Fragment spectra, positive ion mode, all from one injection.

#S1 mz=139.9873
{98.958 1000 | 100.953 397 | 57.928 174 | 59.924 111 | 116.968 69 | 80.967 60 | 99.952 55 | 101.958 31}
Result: Likely inorganic or metal-containing ion. Retention 484 s.

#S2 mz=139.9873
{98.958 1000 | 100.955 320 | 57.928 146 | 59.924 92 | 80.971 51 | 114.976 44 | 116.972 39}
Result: Likely inorganic or metal-containing ion. Retention 492 s.

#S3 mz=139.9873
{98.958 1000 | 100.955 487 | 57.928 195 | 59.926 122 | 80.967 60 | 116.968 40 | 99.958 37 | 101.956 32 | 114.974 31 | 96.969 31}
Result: Likely inorganic or metal-containing ion. Retention 501 s.

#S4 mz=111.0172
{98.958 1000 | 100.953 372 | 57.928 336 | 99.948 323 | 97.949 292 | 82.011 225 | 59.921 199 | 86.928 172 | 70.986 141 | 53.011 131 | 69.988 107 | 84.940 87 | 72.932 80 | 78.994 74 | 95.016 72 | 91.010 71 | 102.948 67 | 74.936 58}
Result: Likely inorganic or metal-containing ion. Retention 502 s.

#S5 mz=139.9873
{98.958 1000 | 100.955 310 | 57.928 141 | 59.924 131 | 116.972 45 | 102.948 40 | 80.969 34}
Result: Likely inorganic or metal-containing ion. Retention 509 s.

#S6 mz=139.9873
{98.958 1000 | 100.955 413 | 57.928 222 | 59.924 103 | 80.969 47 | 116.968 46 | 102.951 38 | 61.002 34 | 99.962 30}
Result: Likely inorganic or metal-containing ion. Retention 517 s.

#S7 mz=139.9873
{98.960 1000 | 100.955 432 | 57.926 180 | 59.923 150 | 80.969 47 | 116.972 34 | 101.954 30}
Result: Likely inorganic or metal-containing ion. Retention 526 s.

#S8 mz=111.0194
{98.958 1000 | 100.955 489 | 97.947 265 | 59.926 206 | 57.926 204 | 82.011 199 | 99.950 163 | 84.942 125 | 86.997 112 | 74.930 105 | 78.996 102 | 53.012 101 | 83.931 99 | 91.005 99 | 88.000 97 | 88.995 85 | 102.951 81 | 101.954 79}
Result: Likely inorganic or metal-containing ion. Retention 527 s.

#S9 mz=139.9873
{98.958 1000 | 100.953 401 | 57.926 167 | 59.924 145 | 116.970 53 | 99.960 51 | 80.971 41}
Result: Likely inorganic or metal-containing ion. Retention 534 s.

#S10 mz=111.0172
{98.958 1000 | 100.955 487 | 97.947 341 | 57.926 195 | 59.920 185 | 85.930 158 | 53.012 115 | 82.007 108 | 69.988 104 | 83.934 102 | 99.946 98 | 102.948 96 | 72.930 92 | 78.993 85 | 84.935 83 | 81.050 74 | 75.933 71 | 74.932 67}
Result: Likely inorganic or metal-containing ion. Retention 535 s.

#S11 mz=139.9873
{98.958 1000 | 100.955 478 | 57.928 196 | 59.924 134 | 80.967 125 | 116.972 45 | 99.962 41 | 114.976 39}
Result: Likely inorganic or metal-containing ion. Retention 543 s.

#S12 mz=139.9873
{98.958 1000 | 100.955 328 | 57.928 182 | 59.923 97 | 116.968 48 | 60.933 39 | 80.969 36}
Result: Likely inorganic or metal-containing ion. Retention 552 s.

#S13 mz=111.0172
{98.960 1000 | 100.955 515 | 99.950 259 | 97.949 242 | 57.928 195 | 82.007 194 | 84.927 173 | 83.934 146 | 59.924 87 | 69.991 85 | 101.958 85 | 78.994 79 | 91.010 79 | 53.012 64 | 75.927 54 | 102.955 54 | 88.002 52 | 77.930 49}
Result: Likely inorganic or metal-containing ion. Retention 553 s.

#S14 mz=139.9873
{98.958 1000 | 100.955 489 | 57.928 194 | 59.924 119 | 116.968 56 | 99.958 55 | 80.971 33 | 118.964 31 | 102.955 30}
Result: Likely inorganic or metal-containing ion. Retention 560 s.

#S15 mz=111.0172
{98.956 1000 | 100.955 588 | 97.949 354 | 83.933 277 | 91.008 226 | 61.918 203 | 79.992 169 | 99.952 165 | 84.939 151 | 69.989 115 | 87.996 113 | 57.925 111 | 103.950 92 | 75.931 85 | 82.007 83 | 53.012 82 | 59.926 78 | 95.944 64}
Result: Likely inorganic or metal-containing ion. This scan alone may not settle the call. Retention 561 s.

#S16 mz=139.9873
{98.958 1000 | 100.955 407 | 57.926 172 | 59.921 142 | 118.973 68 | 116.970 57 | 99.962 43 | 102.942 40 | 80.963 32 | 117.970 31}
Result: Likely inorganic or metal-containing ion. Retention 568 s.

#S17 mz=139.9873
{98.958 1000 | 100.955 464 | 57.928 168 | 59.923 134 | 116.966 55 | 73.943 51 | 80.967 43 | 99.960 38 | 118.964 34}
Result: Likely inorganic or metal-containing ion. Retention 576 s.

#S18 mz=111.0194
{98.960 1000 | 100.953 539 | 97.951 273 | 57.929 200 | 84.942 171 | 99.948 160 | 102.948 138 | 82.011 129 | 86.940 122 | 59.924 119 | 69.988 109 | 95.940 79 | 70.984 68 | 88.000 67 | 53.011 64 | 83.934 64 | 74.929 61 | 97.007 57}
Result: Likely inorganic or metal-containing ion. Retention 584 s.

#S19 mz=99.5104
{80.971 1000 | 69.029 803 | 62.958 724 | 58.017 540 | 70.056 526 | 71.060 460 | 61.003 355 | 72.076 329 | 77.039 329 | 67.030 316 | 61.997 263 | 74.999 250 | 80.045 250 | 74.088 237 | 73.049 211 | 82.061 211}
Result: Unassigned. Retention 588 s.

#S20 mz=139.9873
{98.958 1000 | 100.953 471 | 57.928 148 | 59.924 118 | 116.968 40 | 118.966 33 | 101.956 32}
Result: Likely inorganic or metal-containing ion. Retention 591 s.

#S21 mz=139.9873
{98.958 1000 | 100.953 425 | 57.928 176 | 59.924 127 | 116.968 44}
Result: Likely inorganic or metal-containing ion. Retention 598 s.

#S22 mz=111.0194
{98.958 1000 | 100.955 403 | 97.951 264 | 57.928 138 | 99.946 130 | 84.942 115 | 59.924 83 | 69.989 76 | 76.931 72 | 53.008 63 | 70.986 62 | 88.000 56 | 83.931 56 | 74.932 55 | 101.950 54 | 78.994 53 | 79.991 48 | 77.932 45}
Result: Likely inorganic or metal-containing ion. Retention 599 s.

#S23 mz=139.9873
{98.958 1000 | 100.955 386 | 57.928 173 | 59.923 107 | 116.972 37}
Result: Likely inorganic or metal-containing ion. Retention 605 s.

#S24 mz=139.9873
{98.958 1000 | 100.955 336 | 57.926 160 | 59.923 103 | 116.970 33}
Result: Likely inorganic or metal-containing ion. Retention 611 s.

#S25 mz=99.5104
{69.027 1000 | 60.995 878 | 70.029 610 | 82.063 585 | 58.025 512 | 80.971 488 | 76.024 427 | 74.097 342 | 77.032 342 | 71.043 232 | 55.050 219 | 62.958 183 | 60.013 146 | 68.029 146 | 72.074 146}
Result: Unknown. Retention 615 s.

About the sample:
Organism: Tasmannia piperita
MS platform: Xevo G2 XS Tof
Preparation in this study: Plant extract analysed by UPLC-QTOF (Xevo G2 XS) in data-dependent acquisition mode.
Study design: Metabolomics profiling of an extract of the plant Tasmannia piperita, studied as a natural fungicide. Runs include data-dependent acquisitions of different extract preparations and acquisitions at different collision energy ramps.
Material: plant extract
Method: collision energy ramp 15-30 V
Data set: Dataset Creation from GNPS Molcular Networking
